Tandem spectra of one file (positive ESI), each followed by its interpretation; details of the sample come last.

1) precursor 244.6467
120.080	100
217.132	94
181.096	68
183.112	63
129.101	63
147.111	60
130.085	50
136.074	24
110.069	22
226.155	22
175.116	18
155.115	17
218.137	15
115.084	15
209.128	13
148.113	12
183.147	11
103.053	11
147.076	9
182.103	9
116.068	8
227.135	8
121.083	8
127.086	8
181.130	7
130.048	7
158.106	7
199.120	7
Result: Not annotated. Elutes at 3.5 min.

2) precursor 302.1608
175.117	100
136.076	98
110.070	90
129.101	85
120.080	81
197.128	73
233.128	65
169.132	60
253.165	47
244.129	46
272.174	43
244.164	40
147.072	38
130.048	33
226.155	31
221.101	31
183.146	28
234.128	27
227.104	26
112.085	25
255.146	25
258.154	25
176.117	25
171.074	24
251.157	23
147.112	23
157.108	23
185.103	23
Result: Low-mass fragments fit 120.080 C8H10N+, 110.070 C5H8N3+. Elutes at 3.9 min.

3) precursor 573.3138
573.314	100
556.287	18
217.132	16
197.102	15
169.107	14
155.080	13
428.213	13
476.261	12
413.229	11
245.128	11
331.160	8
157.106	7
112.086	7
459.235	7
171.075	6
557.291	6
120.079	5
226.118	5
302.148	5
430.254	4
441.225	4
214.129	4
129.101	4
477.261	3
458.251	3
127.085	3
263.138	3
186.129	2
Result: Composition C27H41N8O6+; not identified further. Elutes at 4.0 min.
Peak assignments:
  m/z 112.086 C5H10N3+
  m/z 120.079 C8H10N+
  m/z 127.085 C6H11N2O+
  m/z 129.101 C6H13N2O+
  m/z 155.080 C7H11N2O2+
  m/z 157.106 C6H13N4O+
  m/z 169.107 C7H13N4O+
  m/z 171.075 C7H11N2O3+
  m/z 197.102 C8H13N4O2+
  m/z 217.132 C13H17N2O+
  m/z 245.128 C14H17N2O2+
  m/z 263.138 C14H19N2O3+
  m/z 302.148 C16H20N3O3+
  m/z 573.314 C27H41N8O6+ (precursor)

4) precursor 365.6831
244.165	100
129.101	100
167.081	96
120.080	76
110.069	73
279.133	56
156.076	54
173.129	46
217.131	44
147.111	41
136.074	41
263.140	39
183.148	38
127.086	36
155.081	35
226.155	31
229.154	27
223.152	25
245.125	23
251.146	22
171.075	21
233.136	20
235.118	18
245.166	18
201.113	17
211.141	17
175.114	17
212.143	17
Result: Low-mass fragments fit 147.111 C6H15N2O2+, 129.101 C6H13N2O+, 120.080 C8H10N+. Elutes at 4.1 min.

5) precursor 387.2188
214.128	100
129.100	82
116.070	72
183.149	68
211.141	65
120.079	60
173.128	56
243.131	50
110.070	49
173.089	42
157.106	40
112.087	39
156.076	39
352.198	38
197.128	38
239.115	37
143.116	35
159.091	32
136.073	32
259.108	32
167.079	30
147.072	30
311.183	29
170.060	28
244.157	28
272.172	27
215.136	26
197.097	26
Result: Low-mass fragments fit 157.106 C6H13N4O+, 116.070 C5H10NO2+, 110.070 C5H8N3+. Elutes at 4.3 min.

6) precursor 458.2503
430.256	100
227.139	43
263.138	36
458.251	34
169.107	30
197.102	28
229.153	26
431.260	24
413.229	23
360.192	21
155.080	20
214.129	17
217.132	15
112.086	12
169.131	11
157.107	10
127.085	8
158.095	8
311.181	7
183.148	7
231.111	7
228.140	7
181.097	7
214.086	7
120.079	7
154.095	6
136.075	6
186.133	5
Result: Ion C22H32N7O4+, likely [M+H]+ of C22H31N7O4; structure open. Elutes at 4.5 min.
Peak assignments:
  m/z 112.086 C5H10N3+
  m/z 120.079 C8H10N+
  m/z 127.085 C6H11N2O+
  m/z 136.075 C8H10NO+
  m/z 155.080 C7H11N2O2+
  m/z 157.107 C6H13N4O+
  m/z 158.095 C11H12N+
  m/z 169.107 C7H13N4O+
  m/z 169.131 C9H17N2O+
  m/z 183.148 C10H19N2O+
  m/z 186.133 C7H16N5O+
  m/z 197.102 C8H13N4O2+
  m/z 214.086 C13H12NO2+
  m/z 214.129 C8H16N5O2+
  m/z 217.132 C13H17N2O+
  m/z 227.139 C14H17N3+•
  m/z 229.153 C11H21N2O3+
  m/z 231.111 C13H15N2O2+
  m/z 263.138 C14H19N2O3+
  m/z 360.192 C20H22N7+ (C2H10O4 lost)
  m/z 458.251 C22H32N7O4+ (precursor)

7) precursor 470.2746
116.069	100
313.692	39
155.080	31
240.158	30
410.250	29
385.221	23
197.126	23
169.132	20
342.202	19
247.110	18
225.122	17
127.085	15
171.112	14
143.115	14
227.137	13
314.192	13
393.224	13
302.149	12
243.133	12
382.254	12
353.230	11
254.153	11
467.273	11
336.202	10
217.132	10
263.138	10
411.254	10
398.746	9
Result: Neutral losses: C2H4O2 to 410.250. Low-mass fragments fit 169.132 C9H17N2O+, 116.069 C5H10NO2+. Elutes at 4.5 min.

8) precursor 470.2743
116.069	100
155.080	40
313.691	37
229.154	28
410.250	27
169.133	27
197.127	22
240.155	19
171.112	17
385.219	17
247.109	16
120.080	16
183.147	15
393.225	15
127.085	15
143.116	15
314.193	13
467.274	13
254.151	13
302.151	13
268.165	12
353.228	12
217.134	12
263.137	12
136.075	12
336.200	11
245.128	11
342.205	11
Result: Neutral losses: C2H4O2 to 410.250. Low-mass fragments fit 136.075 C8H10NO+, 120.080 C8H10N+, 116.069 C5H10NO2+. Elutes at 4.5 min.

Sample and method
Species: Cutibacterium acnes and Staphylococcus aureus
Acquired on: maXis
Treatment: coculture
Setting: anaerobic culture
Material: culture supernatant XAD16 extract
Medium: BHI liquid medium
Strain: KPA171202 and JE2
Method: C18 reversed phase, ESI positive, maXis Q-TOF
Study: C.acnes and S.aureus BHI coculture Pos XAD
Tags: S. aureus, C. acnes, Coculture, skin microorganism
